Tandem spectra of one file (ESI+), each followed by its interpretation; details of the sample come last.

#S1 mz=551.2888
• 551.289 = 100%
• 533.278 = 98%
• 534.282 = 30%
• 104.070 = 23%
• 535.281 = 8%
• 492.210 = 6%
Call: Neutral losses: H2O to 533.278. Formula candidates: C33H40N2NaO4+ (79% of fragment height). The first would be C33H40N2O4 as [M+Na]+. If C33H40N2NaO4+: fragments: 533.278 C33H38N2NaO3+, 104.070 C4H10NO2+. Observed at 13.9 min.

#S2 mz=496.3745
• 496.375 = 100% precursor
• 104.106 = 99% C5H14NO+
• 184.072 = 54% C5H15NO4P+
• 124.999 = 27% C2H6O4P+
• 86.096 = 17% C5H12N+
• 109.100 = 12% C8H13+
• 189.163 = 11% C14H21+
• 437.341 = 8%
• 107.085 = 8% C8H11+
• 133.100 = 8% C10H13+
• 121.101 = 7% C9H13+
• 105.109 = 7%
• 119.085 = 7% C9H11+
• 419.331 = 6%
• 159.116 = 6% C12H15+
• 137.096 = 6% C9H13O+
• 217.158 = 6% C15H21O+
• 95.085 = 5% C7H11+
• 166.062 = 5% C5H13NO3P+
• 135.116 = 5% C10H15+
• 123.115 = 5%
• 127.039 = 4% C6H7O3+
• 81.069 = 4% C6H9+
• 297.220 = 4%
Call: Probably LPC O-17:0, C25H54NO6P, as [M+H]+. Observed at 11.5 min.

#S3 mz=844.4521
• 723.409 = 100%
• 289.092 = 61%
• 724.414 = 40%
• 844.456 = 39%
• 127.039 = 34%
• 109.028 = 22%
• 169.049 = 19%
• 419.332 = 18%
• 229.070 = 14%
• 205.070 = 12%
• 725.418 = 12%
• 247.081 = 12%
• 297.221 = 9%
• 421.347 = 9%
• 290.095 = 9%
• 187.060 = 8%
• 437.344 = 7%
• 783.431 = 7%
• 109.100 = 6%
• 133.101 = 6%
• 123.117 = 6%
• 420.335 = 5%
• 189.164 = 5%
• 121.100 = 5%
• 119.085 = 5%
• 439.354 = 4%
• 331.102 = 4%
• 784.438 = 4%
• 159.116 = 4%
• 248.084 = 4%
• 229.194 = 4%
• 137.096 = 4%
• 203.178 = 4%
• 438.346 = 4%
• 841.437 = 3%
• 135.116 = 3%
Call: C44H68NaO14+; most likely C44H68O14 as [M+Na]+. No structure assigned. What was isolated is the M+1 isotope of that ion. Observed at 11.4 min.

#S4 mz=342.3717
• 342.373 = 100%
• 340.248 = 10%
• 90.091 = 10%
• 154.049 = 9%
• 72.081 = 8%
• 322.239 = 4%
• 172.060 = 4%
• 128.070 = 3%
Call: Ion formula C22H48NO+; adduct and structure open. A better scan would help confirm this. Observed at 13.0 min.

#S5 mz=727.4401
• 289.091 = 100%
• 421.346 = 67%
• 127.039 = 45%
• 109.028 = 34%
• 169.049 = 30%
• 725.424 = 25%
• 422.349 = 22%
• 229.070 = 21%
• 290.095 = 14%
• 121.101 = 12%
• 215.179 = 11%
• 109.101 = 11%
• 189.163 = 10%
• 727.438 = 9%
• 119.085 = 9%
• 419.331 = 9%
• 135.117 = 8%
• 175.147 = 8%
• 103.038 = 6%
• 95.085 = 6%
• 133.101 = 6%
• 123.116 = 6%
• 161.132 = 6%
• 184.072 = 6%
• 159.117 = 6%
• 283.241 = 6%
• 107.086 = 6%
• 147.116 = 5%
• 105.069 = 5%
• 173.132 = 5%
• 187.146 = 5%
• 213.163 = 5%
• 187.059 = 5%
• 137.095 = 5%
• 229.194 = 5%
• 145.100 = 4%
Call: Small ions: 173.132 C13H17+, 161.132 C12H17+, 159.117 C12H15+, 147.116 C11H15+, 135.117 C10H15+, 133.101 C10H13+, 123.116 C9H15+, 121.101 C9H13+, 119.085 C9H11+, 109.101 C8H13+, 107.086 C8H11+, 105.069 C8H9+, 103.038 C4H7O3+, 95.085 C7H11+. Observed at 12.3 min.

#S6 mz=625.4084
• 421.347 = 100% C30H45O+
• 422.350 = 31%
• 109.101 = 26% C8H13+
• 625.410 = 26% precursor
• 189.163 = 26% C14H21+
• 121.101 = 25% C9H13+
• 622.031 = 22%
• 133.101 = 22% C10H13+
• 215.179 = 22% C16H23+
• 119.085 = 22% C9H11+
• 147.116 = 21% C11H15+
• 135.117 = 21% C10H15+
• 123.117 = 17% C9H15+
• 107.085 = 16% C8H11+
• 175.147 = 16% C13H19+
• 95.085 = 14% C7H11+
• 161.132 = 13% C12H17+
• 93.070 = 13% C7H9+
• 159.116 = 12% C12H15+
• 187.148 = 12% C14H19+
• 145.100 = 12% C11H13+
• 137.096 = 12% C9H13O+
• 105.070 = 12% C8H9+
• 173.132 = 10% C13H17+
• 149.132 = 9% C11H17+
• 163.148 = 9% C12H19+
• 229.194 = 9% C17H25+
• 201.163 = 8% C15H21+
• 283.242 = 8% C21H31+
• 177.163 = 7% C13H21+
• 231.174 = 7% C16H23O+
• 213.163 = 6% C16H21+
• 81.069 = 6% C6H9+
• 203.180 = 6% C15H23+
• 205.071 = 6% C8H13O6+
• 285.221 = 6% C20H29O+
Call: Best ion formula, uncertain: C38H57O7+. Observed at 11.4 min.

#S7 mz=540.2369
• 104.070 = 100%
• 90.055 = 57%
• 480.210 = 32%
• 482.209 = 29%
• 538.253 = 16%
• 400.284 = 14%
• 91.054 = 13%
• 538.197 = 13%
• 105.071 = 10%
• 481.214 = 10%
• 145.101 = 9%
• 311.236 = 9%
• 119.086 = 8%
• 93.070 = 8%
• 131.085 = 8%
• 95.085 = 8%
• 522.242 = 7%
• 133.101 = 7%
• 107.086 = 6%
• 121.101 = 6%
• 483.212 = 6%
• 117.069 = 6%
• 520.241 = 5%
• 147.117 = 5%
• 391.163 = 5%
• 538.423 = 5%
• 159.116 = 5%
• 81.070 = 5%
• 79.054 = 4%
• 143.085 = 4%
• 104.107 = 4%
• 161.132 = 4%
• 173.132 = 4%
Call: Small ions: 147.117 C11H15+, 145.101 C11H13+, 133.101 C10H13+, 131.085 C10H11+, 121.101 C9H13+, 119.086 C9H11+, 117.069 C9H9+, 107.086 C8H11+, 104.070 C4H10NO2+, 95.085 C7H11+, 93.070 C7H9+, 91.054 C7H7+, 90.055 C3H8NO2+. Observed at 14.0 min.

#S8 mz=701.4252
• 247.080 = 100% C10H15O7+
• 127.038 = 48% C6H7O3+
• 437.340 = 27% C30H45O2+
• 137.095 = 16% C9H13O+
• 229.194 = 16% C17H25+
• 169.048 = 16% C8H9O4+
• 229.069 = 15% C10H13O6+
• 109.028 = 14% C6H5O2+
• 187.059 = 13% C8H11O5+
• 248.084 = 11%
• 701.424 = 11% precursor
• 103.038 = 10% C4H7O3+
• 438.344 = 9%
• 189.163 = 8% C14H21+
• 179.106 = 8% C11H15O2+
• 133.100 = 7% C10H13+
• 121.100 = 7% C9H13+
• 85.028 = 6% C4H5O2+
• 247.169 = 6% C16H23O2+
• 145.049 = 6% C6H9O4+
• 135.116 = 6% C10H15+
• 109.101 = 6% C8H13+
• 455.351 = 5% C30H47O3+
• 119.085 = 5% C9H11+
• 97.028 = 4% C5H5O2+
• 107.085 = 4%
• 159.115 = 4%
• 419.330 = 4%
• 123.116 = 3%
• 151.111 = 3%
• 95.085 = 3%
• 173.131 = 3%
• 128.042 = 3%
• 187.147 = 3%
• 81.033 = 3%
• 147.116 = 3%
Call: C40H61O10+; most likely C40H60O10 as [M+H]+. No structure assigned. Observed at 11.5 min.

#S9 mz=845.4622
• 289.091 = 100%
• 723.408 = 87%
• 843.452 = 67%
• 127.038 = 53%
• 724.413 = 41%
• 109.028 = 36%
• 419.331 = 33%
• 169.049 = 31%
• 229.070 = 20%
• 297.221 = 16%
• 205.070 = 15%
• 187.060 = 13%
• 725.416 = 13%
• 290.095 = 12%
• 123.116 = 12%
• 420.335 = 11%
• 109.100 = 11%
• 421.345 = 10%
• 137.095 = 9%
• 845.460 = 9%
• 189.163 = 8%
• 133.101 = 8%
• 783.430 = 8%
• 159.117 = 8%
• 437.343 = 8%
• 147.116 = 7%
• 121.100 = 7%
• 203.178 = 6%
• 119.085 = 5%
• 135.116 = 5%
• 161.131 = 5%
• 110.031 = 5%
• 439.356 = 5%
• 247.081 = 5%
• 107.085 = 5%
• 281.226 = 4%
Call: Small ions: 161.131 C12H17+, 159.117 C12H15+, 147.116 C11H15+, 135.116 C10H15+, 133.101 C10H13+, 123.116 C9H15+, 121.100 C9H13+, 119.085 C9H11+, 109.100 C8H13+, 109.028 C6H5O2+. Observed at 11.5 min.

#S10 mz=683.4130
• 419.330 = 100% C30H43O+
• 247.080 = 59% C10H15O7+
• 109.028 = 40% C6H5O2+
• 127.038 = 33% C6H7O3+
• 420.333 = 32%
• 187.059 = 28% C8H11O5+
• 109.101 = 24% C8H13+
• 121.101 = 20% C9H13+
• 229.070 = 18% C10H13O6+
• 683.415 = 18% precursor
• 437.341 = 18% C30H45O2+
• 135.116 = 16% C10H15+
• 137.095 = 15% C9H13O+
• 213.163 = 15% C16H21+
• 159.116 = 13% C12H15+
• 133.101 = 12% C10H13+
• 175.147 = 12% C13H19+
• 97.028 = 12% C5H5O2+
• 169.049 = 12% C8H9O4+
• 297.220 = 11% C21H29O+
• 281.226 = 11% C21H29+
• 147.116 = 10% C11H15+
• 119.085 = 10% C9H11+
• 187.148 = 10% C14H19+
• 173.132 = 10% C13H17+
• 665.404 = 9% C40H57O8+ (loss of H2O)
• 107.085 = 9% C8H11+
• 161.132 = 8% C12H17+
• 145.101 = 8% C11H13+
• 123.116 = 8% C9H15+
• 189.163 = 7% C14H21+
• 227.178 = 7% C17H23+
• 248.084 = 6%
• 81.033 = 6% C5H5O+
• 95.085 = 6% C7H11+
• 93.070 = 6% C7H9+
Call: Best ion formula, uncertain: C40H59O9+. Observed at 11.7 min.

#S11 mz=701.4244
• 437.341 = 100% C30H45O2+
• 247.081 = 72% C10H15O7+
• 229.195 = 63% C17H25+
• 137.095 = 59% C9H13O+
• 179.106 = 41% C11H15O2+
• 189.163 = 39% C14H21+
• 438.345 = 34%
• 127.038 = 29% C6H7O3+
• 109.028 = 28% C6H5O2+
• 133.101 = 25% C10H13+
• 187.059 = 22% C8H11O5+
• 135.116 = 19% C10H15+
• 119.085 = 19% C9H11+
• 109.101 = 18% C8H13+
• 121.101 = 16% C9H13+
• 151.111 = 15% C10H15O+
• 419.331 = 15% C30H43O+
• 107.085 = 15% C8H11+
• 229.070 = 14% C10H13O6+
• 190.169 = 13%
• 683.417 = 13% C40H59O9+ (loss of H2O)
• 230.198 = 13%
• 123.117 = 13% C9H15+
• 159.116 = 12% C12H15+
• 147.116 = 10% C11H15+
• 95.085 = 10% C7H11+
• 109.065 = 10% C7H9O+
• 169.049 = 10% C8H9O4+
• 97.028 = 9% C5H5O2+
• 455.352 = 9% C30H47O3+
• 81.033 = 9% C5H5O+
• 161.095 = 9% C11H13O+
• 187.148 = 8% C14H19+
• 173.131 = 8% C13H17+
• 93.070 = 8% C7H9+
• 175.148 = 7% C13H19+
Call: C40H61O10+; most likely C40H60O10 as [M+H]+. No structure assigned. Observed at 11.0 min.

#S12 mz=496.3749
• 496.375 = 100% precursor
• 104.107 = 92% C5H14NO+
• 184.073 = 43% C5H15NO4P+
• 124.999 = 24% C2H6O4P+
• 86.096 = 17% C5H12N+
• 166.062 = 5% C5H13NO3P+
• 105.110 = 5%
• 185.076 = 2%
Call: Probably LPC O-17:0, C25H54NO6P, as [M+H]+. Observed at 11.0 min.

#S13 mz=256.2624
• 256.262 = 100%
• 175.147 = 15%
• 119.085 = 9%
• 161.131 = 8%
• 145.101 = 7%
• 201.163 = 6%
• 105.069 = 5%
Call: Best ion formula, uncertain: C16H34NO+. Observed at 13.6 min.

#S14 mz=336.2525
• 126.054 = 100% C6H8NO2+
• 336.253 = 77% precursor
• 154.050 = 55% C7H8NO3+
• 152.070 = 38% C8H10NO2+
• 140.070 = 34% C7H10NO2+
• 166.085 = 28% C9H12NO2+
• 114.054 = 27% C5H8NO2+
• 140.033 = 26% C6H6NO3+
• 95.086 = 25% C7H11+
• 172.060 = 24%
• 128.071 = 23% C6H10NO2+
Call: C20H34NO3+; most likely C20H33NO3 as [M+H]+. No structure assigned. Observed at 13.2 min.

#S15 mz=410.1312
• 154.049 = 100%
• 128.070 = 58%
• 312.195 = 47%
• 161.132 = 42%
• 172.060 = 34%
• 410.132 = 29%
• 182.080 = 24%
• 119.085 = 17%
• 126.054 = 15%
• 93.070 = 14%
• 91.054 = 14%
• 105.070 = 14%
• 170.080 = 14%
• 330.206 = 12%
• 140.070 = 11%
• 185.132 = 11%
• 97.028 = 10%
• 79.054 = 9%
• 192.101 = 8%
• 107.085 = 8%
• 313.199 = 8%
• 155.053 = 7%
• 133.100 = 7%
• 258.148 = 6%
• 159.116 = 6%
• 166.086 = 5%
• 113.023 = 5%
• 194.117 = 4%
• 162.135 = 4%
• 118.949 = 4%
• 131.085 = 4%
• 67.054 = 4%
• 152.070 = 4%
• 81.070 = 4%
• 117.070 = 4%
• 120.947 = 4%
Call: Small ions: 161.132 C12H17+, 159.116 C12H15+, 133.100 C10H13+, 119.085 C9H11+, 107.085 C8H11+, 105.070 C8H9+, 97.028 C5H5O2+, 93.070 C7H9+, 91.054 C7H7+, 79.054 C6H7+. Observed at 13.5 min.

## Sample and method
Organism: Melophlus (sponge)
Preparation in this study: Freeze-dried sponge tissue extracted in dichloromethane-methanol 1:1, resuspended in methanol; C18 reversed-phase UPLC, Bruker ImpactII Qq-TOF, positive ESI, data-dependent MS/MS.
Sample metadata: method: C18 reversed phase, positive ESI, Bruker ImpactII Qq-TOF; extract: dichloromethane-methanol (1:1); material: frozen sponge tissue; setting: Guam
Title: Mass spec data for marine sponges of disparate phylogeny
